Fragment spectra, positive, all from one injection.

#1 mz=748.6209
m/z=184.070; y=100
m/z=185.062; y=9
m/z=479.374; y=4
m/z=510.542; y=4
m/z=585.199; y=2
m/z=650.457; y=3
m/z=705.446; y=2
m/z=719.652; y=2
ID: Tentative composition C42H87NO7P+. This scan alone may not settle the call. Observed at 63.7 min.

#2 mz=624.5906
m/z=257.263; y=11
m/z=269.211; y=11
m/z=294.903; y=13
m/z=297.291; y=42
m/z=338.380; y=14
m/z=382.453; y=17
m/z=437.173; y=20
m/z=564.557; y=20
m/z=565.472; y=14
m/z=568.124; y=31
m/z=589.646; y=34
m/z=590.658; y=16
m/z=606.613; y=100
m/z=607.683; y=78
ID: Tentative composition C39H78NO4+. This scan alone may not settle the call. Much of the strong signal is not assigned to this ion. Observed at 62.8 min.

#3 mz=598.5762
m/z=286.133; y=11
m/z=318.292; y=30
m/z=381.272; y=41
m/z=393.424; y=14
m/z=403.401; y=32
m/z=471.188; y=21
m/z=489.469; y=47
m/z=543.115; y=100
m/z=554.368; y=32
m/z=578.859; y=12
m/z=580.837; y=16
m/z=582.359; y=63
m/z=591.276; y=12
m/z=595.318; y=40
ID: Tentative composition C37H76NO4+. This scan alone may not settle the call. Observed at 62.4 min.

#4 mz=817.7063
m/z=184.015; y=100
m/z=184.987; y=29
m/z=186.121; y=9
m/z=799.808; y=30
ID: Tentative composition C47H96N2O6P+. The selected precursor is its M+2 isotope peak. Observed at 63.6 min.

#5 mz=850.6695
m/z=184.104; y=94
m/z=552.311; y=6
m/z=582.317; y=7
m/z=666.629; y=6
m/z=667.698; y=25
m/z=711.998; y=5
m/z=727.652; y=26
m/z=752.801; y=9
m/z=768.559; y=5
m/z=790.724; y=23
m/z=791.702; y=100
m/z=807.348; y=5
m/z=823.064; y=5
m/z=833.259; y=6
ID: Tentative composition C50H93NO7P+. Observed at 62.4 min.

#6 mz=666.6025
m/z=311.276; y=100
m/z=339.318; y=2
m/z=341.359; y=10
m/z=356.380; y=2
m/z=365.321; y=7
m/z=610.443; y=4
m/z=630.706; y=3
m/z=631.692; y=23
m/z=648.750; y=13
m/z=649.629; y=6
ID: Tentative composition C41H80NO5+. Observed at 62.8 min.

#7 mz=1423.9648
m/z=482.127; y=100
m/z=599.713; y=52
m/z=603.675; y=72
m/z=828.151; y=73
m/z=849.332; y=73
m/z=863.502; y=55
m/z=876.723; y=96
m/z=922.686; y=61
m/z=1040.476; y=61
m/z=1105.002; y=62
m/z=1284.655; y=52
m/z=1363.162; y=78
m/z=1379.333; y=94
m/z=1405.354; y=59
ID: Tentative composition C79H141O17P2+. This ion alone may not settle the call. Observed at 63.2 min.

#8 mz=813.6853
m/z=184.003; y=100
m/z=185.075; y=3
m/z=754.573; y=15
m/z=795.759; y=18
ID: Tentative composition C47H94N2O6P+. Observed at 62.8 min.

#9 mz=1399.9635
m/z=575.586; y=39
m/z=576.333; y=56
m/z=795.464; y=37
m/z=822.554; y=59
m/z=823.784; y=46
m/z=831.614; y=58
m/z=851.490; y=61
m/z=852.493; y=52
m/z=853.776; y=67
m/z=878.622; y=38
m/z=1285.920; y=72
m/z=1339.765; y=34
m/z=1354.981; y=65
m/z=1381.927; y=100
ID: Tentative composition C77H141O17P2+. This ion alone may not settle the call. Much of the strong signal is not assigned to this ion. Observed at 63.7 min.

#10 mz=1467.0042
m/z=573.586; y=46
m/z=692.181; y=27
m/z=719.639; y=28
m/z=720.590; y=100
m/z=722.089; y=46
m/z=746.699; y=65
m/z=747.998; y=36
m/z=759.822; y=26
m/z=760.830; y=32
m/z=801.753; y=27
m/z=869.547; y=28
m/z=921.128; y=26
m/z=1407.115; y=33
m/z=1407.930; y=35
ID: Tentative composition C81H146NO17P2+. Much of the strong signal is not assigned to this ion. Observed at 63.4 min.

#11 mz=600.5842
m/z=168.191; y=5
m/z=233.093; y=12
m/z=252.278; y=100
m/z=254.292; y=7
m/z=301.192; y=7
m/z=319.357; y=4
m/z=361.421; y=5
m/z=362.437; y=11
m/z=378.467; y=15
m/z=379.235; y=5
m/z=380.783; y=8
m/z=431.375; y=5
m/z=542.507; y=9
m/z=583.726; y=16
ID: Tentative composition C37H76NO4+. The selected precursor is its M+2 isotope peak. Observed at 62.7 min.

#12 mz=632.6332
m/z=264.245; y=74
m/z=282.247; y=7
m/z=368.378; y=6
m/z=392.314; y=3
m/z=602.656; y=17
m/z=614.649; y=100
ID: Composition C42H82NO2+; not identified further. This scan alone may not settle the call. Much of the strong signal is not assigned to this ion. Observed at 62.3 min.

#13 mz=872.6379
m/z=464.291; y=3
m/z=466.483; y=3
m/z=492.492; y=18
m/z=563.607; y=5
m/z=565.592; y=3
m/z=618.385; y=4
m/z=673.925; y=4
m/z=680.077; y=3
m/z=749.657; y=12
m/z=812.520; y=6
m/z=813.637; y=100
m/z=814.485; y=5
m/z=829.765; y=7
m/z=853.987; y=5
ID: Tentative composition C48H91NO10P+. This scan alone may not settle the call. Observed at 62.9 min.
Peak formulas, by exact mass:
813.637 C47H90O8P+ (CHNO2 lost)

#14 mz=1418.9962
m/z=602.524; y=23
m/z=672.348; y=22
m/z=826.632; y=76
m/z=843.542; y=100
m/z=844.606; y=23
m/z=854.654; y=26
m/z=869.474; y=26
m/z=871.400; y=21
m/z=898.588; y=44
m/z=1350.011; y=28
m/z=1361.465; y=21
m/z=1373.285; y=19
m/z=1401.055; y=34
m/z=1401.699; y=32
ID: Tentative composition C77H144NO17P2+. The selected precursor is its M+2 isotope peak. Observed at 63.7 min.

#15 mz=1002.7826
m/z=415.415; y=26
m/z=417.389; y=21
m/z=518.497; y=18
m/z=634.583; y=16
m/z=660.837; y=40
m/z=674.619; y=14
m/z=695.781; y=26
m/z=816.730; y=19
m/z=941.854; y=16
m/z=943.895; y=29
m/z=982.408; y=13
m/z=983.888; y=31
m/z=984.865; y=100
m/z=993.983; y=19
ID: Tentative composition C56H108NO13+. This scan alone may not settle the call. Observed at 63.3 min.

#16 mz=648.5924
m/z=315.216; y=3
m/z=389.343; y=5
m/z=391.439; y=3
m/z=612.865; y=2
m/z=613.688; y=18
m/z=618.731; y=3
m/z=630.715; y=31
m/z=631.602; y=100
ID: Likely inorganic or metal-containing ion. Observed at 62.5 min.

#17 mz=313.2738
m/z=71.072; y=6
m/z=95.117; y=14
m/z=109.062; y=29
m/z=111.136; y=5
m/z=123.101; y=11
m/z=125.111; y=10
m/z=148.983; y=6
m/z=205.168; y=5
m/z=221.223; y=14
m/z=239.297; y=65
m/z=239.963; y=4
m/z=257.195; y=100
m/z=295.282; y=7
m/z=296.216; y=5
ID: Tentative composition C19H37O3+. This scan alone may not settle the call. Observed at 62.9 min.

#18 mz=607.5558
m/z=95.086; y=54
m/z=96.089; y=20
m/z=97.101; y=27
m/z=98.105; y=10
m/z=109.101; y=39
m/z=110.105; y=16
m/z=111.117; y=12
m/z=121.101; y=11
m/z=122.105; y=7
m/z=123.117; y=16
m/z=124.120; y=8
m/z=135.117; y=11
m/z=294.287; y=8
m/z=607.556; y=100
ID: Tentative composition C39H73O4+. The selected precursor is its M+2 isotope peak. Observed at 62.3 min.

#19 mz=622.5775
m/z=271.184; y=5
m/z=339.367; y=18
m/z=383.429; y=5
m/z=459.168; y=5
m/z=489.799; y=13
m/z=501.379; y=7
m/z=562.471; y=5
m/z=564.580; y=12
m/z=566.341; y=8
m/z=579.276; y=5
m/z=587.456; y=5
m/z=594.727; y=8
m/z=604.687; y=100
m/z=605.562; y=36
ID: Tentative composition C39H76NO4+. This ion alone may not settle the call. Much of the strong signal is not assigned to this ion. Observed at 62.7 min.

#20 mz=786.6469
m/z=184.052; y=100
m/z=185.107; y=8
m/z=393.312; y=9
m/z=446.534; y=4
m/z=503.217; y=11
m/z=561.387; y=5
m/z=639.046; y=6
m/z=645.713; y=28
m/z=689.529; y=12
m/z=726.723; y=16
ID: A weak lead: SM 39:3;O2, C44H85N2O6P, [M+NH4]+. This scan alone may not settle the call. Observed at 63.3 min.
Peak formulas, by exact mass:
185.107 C12H13N2+

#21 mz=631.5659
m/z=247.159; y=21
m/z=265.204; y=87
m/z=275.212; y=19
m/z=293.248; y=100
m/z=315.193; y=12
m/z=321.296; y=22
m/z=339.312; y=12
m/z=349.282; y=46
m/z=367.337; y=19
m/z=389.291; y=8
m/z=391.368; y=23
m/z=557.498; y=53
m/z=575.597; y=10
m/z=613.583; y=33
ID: Composition C41H75O4+; not identified further. This scan alone may not settle the call. Observed at 62.5 min.

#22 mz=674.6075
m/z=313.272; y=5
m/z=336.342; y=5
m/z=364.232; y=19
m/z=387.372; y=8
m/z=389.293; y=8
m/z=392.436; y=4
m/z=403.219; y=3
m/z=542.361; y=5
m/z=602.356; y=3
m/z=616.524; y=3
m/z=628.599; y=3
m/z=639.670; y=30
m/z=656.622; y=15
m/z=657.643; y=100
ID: Tentative composition C43H80NO4+. This ion alone may not settle the call. Much of the strong signal is not assigned to this ion. Observed at 63.2 min.

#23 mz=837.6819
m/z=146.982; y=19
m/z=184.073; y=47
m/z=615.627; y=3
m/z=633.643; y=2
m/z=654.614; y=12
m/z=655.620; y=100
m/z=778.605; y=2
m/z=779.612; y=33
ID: Composition C47H95N2NaO6P+; not identified further. Observed at 63.3 min.
Peak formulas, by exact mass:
654.614 C42H81NNaO2+ (C5H14NO4P lost)
146.982 C2H5NaO4P+

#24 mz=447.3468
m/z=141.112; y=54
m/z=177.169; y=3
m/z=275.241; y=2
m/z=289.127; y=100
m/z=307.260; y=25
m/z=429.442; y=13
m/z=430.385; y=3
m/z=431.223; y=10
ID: Tentative composition C28H47O4+. This scan alone may not settle the call. Much of the strong signal is not assigned to this ion. Observed at 63.3 min.

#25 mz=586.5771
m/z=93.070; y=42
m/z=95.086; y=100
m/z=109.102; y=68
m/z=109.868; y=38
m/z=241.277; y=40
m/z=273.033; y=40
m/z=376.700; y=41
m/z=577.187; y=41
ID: Tentative composition C36H76NO4+. Observed at 63.7 min.
Peak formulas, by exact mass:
109.102 C8H13+
95.086 C7H11+
93.070 C7H9+

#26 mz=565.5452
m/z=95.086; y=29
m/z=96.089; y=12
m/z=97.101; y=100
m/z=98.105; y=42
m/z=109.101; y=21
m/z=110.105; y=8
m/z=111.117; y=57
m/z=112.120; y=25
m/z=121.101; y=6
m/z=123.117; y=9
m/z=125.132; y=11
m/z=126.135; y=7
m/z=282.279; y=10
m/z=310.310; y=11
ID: Fragments with one fitting formula: 125.132 C9H17+, 123.117 C9H15+, 121.101 C9H13+, 111.117 C8H15+, 109.101 C8H13+, 97.101 C7H13+, 95.086 C7H11+. Observed at 62.4 min.

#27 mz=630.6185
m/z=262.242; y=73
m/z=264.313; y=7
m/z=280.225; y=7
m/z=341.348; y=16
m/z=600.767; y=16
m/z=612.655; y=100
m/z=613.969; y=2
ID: Tentative composition C42H80NO2+. Much of the strong signal is not assigned to this ion. Observed at 63.3 min.

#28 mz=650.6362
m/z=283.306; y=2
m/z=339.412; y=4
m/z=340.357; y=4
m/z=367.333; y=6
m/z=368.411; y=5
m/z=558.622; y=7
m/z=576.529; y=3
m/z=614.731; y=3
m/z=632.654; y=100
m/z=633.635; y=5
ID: Tentative composition C42H82NO3+. The selected precursor is its M+2 isotope peak. Observed at 62.7 min.

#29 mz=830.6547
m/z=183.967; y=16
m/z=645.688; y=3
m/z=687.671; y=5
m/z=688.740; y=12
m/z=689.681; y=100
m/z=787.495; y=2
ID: Tentative composition C47H91NO8P+. The selected precursor is its M+2 isotope peak. Observed at 63.1 min.

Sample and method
Organism: Homo sapiens
MS platform: LTQ Orbitrap Velos
Study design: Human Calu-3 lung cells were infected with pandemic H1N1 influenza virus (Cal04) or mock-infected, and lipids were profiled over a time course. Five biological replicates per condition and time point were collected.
Sample: extract: MPLEx chloroform/methanol, organic phase (lipids); method: lipidomics LC-MS/MS, positive mode, C18 column, LTQ Orbitrap Velos; time: 36 h; treatment: mock infection; material: cultured lung cells, lipid extract; strain: Calu-3
Title: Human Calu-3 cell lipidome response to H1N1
Tags: omics, lipidomics, H7N9
